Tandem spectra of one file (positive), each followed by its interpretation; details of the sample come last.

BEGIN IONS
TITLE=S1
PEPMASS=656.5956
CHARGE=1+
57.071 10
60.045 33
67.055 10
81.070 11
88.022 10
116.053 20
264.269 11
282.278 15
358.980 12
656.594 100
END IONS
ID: Ion C41H79NNaO3+, likely [M+Na]+ of C41H79NO3; structure open. tR 4.9 min.
Peaks: 57.071 C4H9+; 60.045 C2H6NO+; 67.055 C5H7+; 81.070 C6H9+; 264.269 C18H34N+; 656.594 C41H79NNaO3+ precursor

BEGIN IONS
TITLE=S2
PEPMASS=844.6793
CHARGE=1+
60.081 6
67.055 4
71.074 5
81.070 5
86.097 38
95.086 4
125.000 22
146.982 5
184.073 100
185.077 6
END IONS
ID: Small ions: 86.097 C5H12N+, 60.081 C3H10N+. tR 4.9 min.

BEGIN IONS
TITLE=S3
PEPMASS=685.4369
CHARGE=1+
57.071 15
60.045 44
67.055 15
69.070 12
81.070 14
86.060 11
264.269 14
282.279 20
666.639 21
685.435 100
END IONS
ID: Best ion formula, uncertain: C42H63NaO4P+. This ion alone may not settle the call. tR 4.9 min.

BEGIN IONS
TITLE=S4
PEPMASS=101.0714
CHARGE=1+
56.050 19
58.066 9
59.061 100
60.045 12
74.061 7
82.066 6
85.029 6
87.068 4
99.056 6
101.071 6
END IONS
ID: Ion C4H9N2O+, likely [M+H]+ of C4H8N2O; structure open. tR 4.9 min.
Peaks: 56.050 C3H6N+ (CH3NO lost); 58.066 C3H8N+ (HNCO lost); 59.061 C2H7N2+ (C2H2O lost); 60.045 C2H6NO+ (C2H3N lost); 74.061 C3H8NO+ (HCN lost); 101.071 C4H9N2O+ precursor

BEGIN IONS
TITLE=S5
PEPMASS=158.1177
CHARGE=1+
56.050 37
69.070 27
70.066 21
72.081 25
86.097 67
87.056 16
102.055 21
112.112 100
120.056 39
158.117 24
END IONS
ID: Ion C8H16NO2+, likely [M+H]+ of C8H15NO2; structure open. tR 5.0 min.
Chance of each structure for C8H15NO2 [M+H]+: 2-(ethenylamino)-4-methylpentanoic acid, C=CNC(CC(C)C)C(=O)O (12%); 2-methyl-4-(2-methylpropyl)-1,3-oxazolidin-5-one, CC(C)CC1NC(C)OC1=O (4%); not listed (84%)
Peaks: 56.050 C3H6N+; 69.070 C5H9+ (C3H7NO2 lost); 70.066 C4H8N+ (C4H8O2 lost); 72.081 C4H10N+ (C4H6O2 lost); 86.097 C5H12N+ (C3H4O2 lost); 102.055 C4H8NO2+ (C4H8 lost); 112.112 C7H14N+ (CH2O2 lost); 158.117 C8H16NO2+ precursor

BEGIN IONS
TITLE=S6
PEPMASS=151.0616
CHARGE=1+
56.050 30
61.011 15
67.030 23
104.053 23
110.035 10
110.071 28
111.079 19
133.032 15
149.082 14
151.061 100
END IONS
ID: Best ion formula, uncertain: C6H7N4O+. tR 5.0 min.

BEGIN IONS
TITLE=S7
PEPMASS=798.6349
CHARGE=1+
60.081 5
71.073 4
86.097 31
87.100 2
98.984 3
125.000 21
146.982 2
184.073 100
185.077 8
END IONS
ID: Likely the lipid PC O-38:3 (C46H88NO7P, [M+H]+). This scan alone may not settle the call. tR 5.0 min.
Peaks: 60.081 C3H10N+; 86.097 C5H12N+; 125.000 C2H6O4P+; 184.073 C5H15NO4P+

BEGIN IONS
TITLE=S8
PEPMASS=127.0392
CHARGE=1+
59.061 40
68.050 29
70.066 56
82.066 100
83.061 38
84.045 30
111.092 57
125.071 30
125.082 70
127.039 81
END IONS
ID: Not annotated. tR 5.0 min.

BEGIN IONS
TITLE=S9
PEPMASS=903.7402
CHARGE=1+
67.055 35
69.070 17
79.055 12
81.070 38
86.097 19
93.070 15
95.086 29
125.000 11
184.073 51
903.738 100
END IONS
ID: Small ions: 95.086 C7H11+, 93.070 C7H9+, 86.097 C5H12N+, 81.070 C6H9+, 79.055 C6H7+, 69.070 C5H9+, 67.055 C5H7+. tR 5.0 min.

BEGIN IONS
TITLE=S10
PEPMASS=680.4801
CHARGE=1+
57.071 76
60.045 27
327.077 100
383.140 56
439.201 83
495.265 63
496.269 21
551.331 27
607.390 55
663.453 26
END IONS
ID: Best ion formula, uncertain: C42H67NO4P+. tR 5.0 min.
Peaks: 57.071 C4H9+; 383.140 C22H24O4P+; 495.265 C30H40O4P+; 551.331 C34H48O4P+; 607.390 C38H56O4P+ (C4H11N lost); 663.453 C42H64O4P+ (NH3 lost)

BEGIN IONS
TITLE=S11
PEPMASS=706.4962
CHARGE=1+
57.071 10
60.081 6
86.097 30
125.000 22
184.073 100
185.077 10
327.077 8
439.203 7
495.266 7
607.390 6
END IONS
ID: Small ions: 86.097 C5H12N+, 60.081 C3H10N+, 57.071 C4H9+. tR 5.0 min.

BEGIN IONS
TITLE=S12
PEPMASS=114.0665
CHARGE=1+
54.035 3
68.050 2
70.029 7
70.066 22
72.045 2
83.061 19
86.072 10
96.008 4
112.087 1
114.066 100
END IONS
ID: The ion is C4H8N3O+. tR 5.0 min.

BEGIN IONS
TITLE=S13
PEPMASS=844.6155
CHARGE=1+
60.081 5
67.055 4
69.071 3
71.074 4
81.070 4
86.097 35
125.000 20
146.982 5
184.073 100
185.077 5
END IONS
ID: Best ion formula, uncertain: C48H88NNaO7P+. This ion alone may not settle the call. tR 5.0 min.
Peaks: 60.081 C3H10N+; 67.055 C5H7+; 81.070 C6H9+; 86.097 C5H12N+; 146.982 C2H5NaO4P+

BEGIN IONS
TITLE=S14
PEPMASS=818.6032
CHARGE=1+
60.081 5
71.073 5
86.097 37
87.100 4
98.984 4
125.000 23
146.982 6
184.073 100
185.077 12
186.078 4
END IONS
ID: Ion C48H85NO7P+, likely [M+H]+ of C48H84NO7P; structure open. Class: Glycerophospholipids. tR 5.0 min.
Peaks: 60.081 C3H10N+; 86.097 C5H12N+; 125.000 C2H6O4P+; 184.073 C5H15NO4P+

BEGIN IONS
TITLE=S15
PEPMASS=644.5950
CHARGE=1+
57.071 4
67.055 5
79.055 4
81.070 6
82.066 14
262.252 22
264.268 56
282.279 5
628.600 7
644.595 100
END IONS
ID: Tentatively the lipid Cer 40:1;O2 (C40H79NO3, [M+Na]+). tR 5.0 min.
Peaks: 57.071 C4H9+; 67.055 C5H7+; 79.055 C6H7+; 81.070 C6H9+; 82.066 C5H8N+; 282.279 C18H36NO+; 644.595 C40H79NNaO3+ precursor

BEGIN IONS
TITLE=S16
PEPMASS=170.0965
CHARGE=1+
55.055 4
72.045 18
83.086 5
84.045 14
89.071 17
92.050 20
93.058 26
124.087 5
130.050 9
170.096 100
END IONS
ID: The ion is C12H12N+. tR 5.0 min.

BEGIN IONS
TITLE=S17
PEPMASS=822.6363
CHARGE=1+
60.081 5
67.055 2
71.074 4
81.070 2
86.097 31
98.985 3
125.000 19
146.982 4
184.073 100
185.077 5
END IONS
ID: Likely the lipid PC O-40:5 (C48H88NO7P, [M+H]+). tR 5.0 min.
Peaks: 60.081 C3H10N+; 86.097 C5H12N+; 125.000 C2H6O4P+; 184.073 C5H15NO4P+

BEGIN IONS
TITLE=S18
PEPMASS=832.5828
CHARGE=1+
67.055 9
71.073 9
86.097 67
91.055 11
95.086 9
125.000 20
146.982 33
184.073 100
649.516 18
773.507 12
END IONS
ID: Best ion formula, uncertain: C46H84NNaO8P+. tR 5.1 min.
Peaks: 67.055 C5H7+; 86.097 C5H12N+; 91.055 C7H7+; 95.086 C7H11+; 146.982 C2H5NaO4P+; 773.507 C43H75NaO8P+ (C3H9N lost)

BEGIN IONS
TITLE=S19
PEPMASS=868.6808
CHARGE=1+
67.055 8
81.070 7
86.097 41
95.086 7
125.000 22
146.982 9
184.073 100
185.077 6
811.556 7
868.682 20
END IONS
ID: Ion C50H95NO8P+, likely [M+H]+ of C50H94NO8P; structure open. Class: Glycerophospholipids. This scan alone may not settle the call. tR 5.1 min.
Peaks: 67.055 C5H7+; 81.070 C6H9+; 86.097 C5H12N+; 95.086 C7H11+; 125.000 C2H6O4P+; 184.073 C5H15NO4P+

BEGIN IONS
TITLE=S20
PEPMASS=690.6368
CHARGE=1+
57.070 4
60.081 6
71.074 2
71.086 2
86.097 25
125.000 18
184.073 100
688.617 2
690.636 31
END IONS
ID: Small ions: 86.097 C5H12N+, 60.081 C3H10N+. tR 5.1 min.

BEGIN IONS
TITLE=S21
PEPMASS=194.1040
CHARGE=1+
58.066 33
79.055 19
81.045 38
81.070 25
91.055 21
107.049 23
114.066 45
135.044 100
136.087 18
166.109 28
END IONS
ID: Best ion formula, uncertain: C8H12N5O+. The call may need more than this one scan. tR 5.1 min.
Peaks: 58.066 C3H8N+; 81.045 C4H5N2+; 114.066 C4H8N3O+ (C4H4N2 lost); 136.087 C7H10N3+ (CH2N2O lost); 166.109 C7H12N5+ (CO lost)

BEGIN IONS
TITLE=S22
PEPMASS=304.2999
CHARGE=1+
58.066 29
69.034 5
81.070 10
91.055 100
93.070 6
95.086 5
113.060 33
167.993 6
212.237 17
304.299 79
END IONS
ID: Tentatively Benzododecinium, CCCCCCCCCCCC[N+](C)(C)Cc1ccccc1 or a related isomer (C21H38N, [M]+). tR 5.2 min.
Chance of each structure for C21H38N [M]+: Benzododecinium, CCCCCCCCCCCC[N+](C)(C)Cc1ccccc1 (65%); not listed (35%)
Peaks: 58.066 C3H8N+; 81.070 C6H9+; 91.055 C7H7+; 93.070 C7H9+; 95.086 C7H11+; 212.237 C14H30N+ (C7H8 lost); 304.299 C21H38N+ precursor

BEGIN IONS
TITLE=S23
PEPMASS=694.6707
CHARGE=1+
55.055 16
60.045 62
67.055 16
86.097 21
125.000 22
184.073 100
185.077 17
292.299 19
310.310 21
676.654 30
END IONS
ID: Small ions: 86.097 C5H12N+, 67.055 C5H7+, 60.045 C2H6NO+, 55.055 C4H7+. tR 5.2 min.

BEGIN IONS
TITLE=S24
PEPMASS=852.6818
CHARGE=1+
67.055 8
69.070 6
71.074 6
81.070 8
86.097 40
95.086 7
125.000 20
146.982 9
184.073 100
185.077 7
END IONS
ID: Tentatively the lipid PC O-42:4 (C50H94NO7P, [M+H]+). tR 5.2 min.
Peaks: 67.055 C5H7+; 69.070 C5H9+; 81.070 C6H9+; 86.097 C5H12N+; 95.086 C7H11+; 125.000 C2H6O4P+; 184.073 C5H15NO4P+

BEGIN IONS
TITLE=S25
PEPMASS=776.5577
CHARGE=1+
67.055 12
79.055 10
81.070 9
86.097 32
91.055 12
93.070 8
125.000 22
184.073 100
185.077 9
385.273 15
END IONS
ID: Best ion formula, uncertain: C45H79NO7P+. tR 5.2 min.
Peaks: 67.055 C5H7+; 79.055 C6H7+; 81.070 C6H9+; 86.097 C5H12N+; 91.055 C7H7+; 93.070 C7H9+; 125.000 C2H6O4P+; 184.073 C5H15NO4P+

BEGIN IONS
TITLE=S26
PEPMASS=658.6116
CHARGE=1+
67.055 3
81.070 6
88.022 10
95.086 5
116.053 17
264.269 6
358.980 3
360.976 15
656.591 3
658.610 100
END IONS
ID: Best ion formula, uncertain: C41H81NNaO3+. tR 5.3 min.

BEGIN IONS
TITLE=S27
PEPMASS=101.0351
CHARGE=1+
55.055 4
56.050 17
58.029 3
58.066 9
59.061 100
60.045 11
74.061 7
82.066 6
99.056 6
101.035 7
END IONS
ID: Ion C3H5N2O2+, likely [M+H]+ of C3H4N2O2; structure open. Much of the strong signal is not assigned to this ion. tR 5.3 min.

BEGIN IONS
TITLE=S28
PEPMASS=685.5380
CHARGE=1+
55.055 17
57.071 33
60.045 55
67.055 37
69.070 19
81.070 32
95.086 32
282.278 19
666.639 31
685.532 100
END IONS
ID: Small ions: 95.086 C7H11+, 81.070 C6H9+, 69.070 C5H9+, 67.055 C5H7+, 60.045 C2H6NO+, 57.071 C4H9+, 55.055 C4H7+. tR 5.3 min.

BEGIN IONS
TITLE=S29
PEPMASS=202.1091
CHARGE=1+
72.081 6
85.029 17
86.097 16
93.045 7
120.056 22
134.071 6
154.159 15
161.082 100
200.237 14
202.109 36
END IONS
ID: The ion is C10H12N5+. This scan alone may not settle the call. tR 5.3 min.
Peaks: 93.045 C5H5N2+; 120.056 C6H6N3+ (C4H6N2 lost); 134.071 C7H8N3+ (C3H4N2 lost); 161.082 C8H9N4+ (C2H3N lost); 202.109 C10H12N5+ precursor

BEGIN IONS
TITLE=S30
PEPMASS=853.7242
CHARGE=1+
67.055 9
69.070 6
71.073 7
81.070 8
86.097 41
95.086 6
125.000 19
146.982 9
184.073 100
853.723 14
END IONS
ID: Small ions: 95.086 C7H11+, 86.097 C5H12N+, 81.070 C6H9+, 69.070 C5H9+, 67.055 C5H7+. tR 5.3 min.

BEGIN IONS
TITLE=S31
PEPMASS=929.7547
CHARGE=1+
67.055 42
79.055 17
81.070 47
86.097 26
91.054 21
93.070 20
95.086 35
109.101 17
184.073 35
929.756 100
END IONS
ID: Small ions: 109.101 C8H13+, 95.086 C7H11+, 93.070 C7H9+, 91.054 C7H7+, 86.097 C5H12N+, 81.070 C6H9+, 79.055 C6H7+, 67.055 C5H7+. tR 5.3 min.

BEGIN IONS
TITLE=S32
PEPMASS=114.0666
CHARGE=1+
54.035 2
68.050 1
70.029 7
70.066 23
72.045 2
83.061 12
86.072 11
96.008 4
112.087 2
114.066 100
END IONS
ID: The ion is C4H8N3O+. tR 5.3 min.

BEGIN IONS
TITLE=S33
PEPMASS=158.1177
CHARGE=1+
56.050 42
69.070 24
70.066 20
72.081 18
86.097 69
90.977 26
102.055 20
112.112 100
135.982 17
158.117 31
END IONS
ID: Ion C8H16NO2+, likely [M+H]+ of C8H15NO2; structure open. tR 5.3 min.
Chance of each structure for C8H15NO2 [M+H]+: 2-(ethenylamino)-4-methylpentanoic acid, C=CNC(CC(C)C)C(=O)O (12%); 2-methyl-4-(2-methylpropyl)-1,3-oxazolidin-5-one, CC(C)CC1NC(C)OC1=O (4%); not listed (84%)
Peaks: 56.050 C3H6N+; 69.070 C5H9+ (C3H7NO2 lost); 70.066 C4H8N+ (C4H8O2 lost); 72.081 C4H10N+ (C4H6O2 lost); 86.097 C5H12N+ (C3H4O2 lost); 102.055 C4H8NO2+ (C4H8 lost); 112.112 C7H14N+ (CH2O2 lost); 158.117 C8H16NO2+ precursor

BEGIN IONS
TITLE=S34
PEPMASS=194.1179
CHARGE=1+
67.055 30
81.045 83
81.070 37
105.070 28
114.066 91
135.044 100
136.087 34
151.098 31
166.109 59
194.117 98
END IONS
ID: Best ion formula, uncertain: C11H16NO2+. tR 5.3 min.

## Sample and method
Organism or sample type: Mus musculus
Mass spectrometer: Q Exactive Plus
Preparation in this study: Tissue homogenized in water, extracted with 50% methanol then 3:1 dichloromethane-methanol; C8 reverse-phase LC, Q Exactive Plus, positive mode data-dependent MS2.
Time: 10 days of treatment
Intestine segment position: A
Health: uninfected
Treatment: none (uninfected)
Material: large intestine tissue
Study: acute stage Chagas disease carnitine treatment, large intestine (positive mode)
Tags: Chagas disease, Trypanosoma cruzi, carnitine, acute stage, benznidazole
